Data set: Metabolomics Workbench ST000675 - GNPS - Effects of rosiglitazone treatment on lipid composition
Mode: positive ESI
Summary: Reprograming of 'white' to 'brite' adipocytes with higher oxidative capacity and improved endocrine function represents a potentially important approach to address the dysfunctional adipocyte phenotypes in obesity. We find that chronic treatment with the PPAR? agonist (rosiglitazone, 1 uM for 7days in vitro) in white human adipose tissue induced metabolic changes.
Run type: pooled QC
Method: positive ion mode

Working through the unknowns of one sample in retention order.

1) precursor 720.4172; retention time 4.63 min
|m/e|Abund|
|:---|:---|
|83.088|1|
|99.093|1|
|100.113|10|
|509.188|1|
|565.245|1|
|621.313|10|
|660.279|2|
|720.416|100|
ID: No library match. No formula scored well. Low-mass fragments fit 100.113 C6H14N+, 99.093 C5H11N2+.

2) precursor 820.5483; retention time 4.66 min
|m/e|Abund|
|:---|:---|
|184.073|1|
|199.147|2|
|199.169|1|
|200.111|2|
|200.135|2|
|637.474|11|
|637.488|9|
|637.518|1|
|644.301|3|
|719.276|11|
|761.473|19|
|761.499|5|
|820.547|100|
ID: C44H80NNaO9P+; most likely C44H80NO9P as [M+Na]+. No structure assigned. Estimated probability 0.73.
Fragment ions: 820.547 precursor; 761.473 C41H71NaO9P+ (C3H9N lost); 199.169 C12H23O2+

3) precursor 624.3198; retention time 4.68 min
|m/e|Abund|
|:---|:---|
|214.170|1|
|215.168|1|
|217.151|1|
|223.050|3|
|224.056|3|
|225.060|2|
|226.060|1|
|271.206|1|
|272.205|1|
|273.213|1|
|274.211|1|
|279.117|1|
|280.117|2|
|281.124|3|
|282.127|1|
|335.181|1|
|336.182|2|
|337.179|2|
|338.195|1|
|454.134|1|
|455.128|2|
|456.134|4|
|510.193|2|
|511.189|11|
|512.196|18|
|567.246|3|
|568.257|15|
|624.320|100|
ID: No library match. Ranked ion formulas (unconfirmed): C32H50NO9S+ (score 0.17, explains 97%). Losses from the precursor: C4H8 to 568.257.

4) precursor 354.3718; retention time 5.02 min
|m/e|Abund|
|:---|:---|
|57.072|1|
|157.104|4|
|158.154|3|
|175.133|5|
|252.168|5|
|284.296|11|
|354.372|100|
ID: [M+H]+ of C23H47NO; a weak lead is N-(3-methylbutyl)octadecanamide, CCCCCCCCCCCCCCCCCC(=O)NCCC(C)C or something close to it. Estimated probability 0.51.
Fragment ions: 354.372 precursor; 284.296 C18H38NO+ (C5H10 lost); 158.154 C9H20NO+
Ranked candidates for C23H47NO [M+H]+: 0.38 N-(3-methylbutyl)octadecanamide, CCCCCCCCCCCCCCCCCC(=O)NCCC(C)C; 0.62 something else

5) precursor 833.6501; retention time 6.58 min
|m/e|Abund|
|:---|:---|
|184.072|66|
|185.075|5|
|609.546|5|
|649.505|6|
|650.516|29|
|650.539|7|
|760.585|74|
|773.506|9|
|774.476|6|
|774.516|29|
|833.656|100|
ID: Probably SM 44:6;O2, C49H89N2O6P, as [M+H]+. Estimated probability 0.74.
Fragment ions: 833.656 precursor; 649.505 C38H70N2O4P+; 184.072 C5H15NO4P+

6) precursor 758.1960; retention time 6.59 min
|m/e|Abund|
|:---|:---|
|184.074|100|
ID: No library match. Ranked ion formulas (unconfirmed): C26H41NNaO23+ (score 0.08, explains 79%).

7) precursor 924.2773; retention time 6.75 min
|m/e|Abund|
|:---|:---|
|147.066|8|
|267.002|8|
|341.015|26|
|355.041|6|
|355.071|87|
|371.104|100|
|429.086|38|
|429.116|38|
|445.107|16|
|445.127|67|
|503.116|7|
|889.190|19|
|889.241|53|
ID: Reads as siloxane background ion. Estimated probability 0.95.

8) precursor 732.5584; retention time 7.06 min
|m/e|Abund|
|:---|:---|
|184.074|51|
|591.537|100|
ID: Ion formula probably C40H79NO8P+. Likely class: Glycerophospholipids. Estimated probability 0.72.
Fragment ions: 591.537 C38H71O4+; 184.074 C5H15NO4P+

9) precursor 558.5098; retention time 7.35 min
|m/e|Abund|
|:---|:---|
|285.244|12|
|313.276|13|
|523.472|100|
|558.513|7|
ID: Ion formula probably C33H68NO5+.
Fragment ions: 558.513 precursor; 523.472 C33H63O4+ (H2O + NH3 lost); 313.276 C19H37O3+; 285.244 C17H33O3+

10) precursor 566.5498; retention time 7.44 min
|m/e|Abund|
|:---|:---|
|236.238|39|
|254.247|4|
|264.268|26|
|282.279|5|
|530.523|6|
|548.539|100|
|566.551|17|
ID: Tentatively the lipid Cer 36:1;O2 (C36H71NO3, [M+H]+). Estimated probability 0.64.
Fragment ions: 566.551 precursor; 548.539 C36H70NO2+ (H2O lost); 282.279 C18H36NO+; 264.268 C18H34N+; 254.247 C16H32NO+; 236.238 C16H30N+

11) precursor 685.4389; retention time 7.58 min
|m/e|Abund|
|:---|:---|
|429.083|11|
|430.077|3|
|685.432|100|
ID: Ion formula C42H63NaO4P+; adduct and structure open. Another ion of the same compound would help confirm this.

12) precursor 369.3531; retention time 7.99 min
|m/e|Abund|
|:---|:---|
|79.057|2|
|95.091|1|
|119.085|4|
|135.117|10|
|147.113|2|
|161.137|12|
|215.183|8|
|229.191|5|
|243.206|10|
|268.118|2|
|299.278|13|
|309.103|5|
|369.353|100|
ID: Ion formula C27H45+; adduct and structure open. A better scan would help confirm this.

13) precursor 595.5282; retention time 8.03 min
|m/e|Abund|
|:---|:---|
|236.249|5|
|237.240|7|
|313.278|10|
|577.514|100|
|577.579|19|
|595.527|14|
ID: Ion formula probably C37H71O5+. A better scan would help confirm this.

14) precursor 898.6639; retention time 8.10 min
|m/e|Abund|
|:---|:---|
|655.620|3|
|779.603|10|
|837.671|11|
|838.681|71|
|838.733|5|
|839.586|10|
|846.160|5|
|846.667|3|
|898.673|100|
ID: C52H94NNaO7P+; most likely C52H94NO7P as [M+Na]+. No structure assigned. Likely class: Glycerophospholipids. Estimated probability 0.80.

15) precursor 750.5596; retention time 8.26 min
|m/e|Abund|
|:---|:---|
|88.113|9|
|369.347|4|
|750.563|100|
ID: Ion formula probably C45H77NNaO6+. Another ion of the same compound would help confirm this. Estimated probability 0.84.
Fragment ions: 750.563 precursor; 88.113 C5H14N+
